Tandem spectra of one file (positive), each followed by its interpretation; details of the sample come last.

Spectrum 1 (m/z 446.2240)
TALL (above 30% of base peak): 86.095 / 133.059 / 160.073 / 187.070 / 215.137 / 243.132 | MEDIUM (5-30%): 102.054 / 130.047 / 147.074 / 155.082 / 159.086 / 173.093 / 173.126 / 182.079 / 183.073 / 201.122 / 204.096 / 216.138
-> By mass alone: 147.074 C5H11N2O3+, 102.054 C4H8NO2+, 86.095 C5H12N+. Formula: undetermined. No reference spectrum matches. Observed at 0.4 min.

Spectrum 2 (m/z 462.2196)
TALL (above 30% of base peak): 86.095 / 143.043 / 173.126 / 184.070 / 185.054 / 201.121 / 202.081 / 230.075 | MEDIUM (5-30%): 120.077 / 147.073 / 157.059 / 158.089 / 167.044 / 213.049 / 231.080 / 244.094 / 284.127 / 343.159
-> By mass alone: 143.043 C5H7N2O3+, 86.095 C5H12N+. Formula: undetermined. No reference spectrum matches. Observed at 0.6 min.

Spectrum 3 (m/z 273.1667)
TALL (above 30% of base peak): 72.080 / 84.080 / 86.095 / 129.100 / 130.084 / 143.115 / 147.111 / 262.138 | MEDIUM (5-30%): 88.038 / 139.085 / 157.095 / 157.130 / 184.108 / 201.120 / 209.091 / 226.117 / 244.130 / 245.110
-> By mass alone: 86.095 C5H12N+, 84.080 C5H10N+, 72.080 C4H10N+. Formula: undetermined. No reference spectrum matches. Observed at 0.7 min.

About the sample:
Organism: Mus musculus
MS platform: impact
Preparation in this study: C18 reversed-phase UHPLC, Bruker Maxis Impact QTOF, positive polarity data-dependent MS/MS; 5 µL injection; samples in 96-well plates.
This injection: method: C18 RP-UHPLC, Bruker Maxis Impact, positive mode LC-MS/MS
Tags: GNPS, Metabolomics, mus musculus
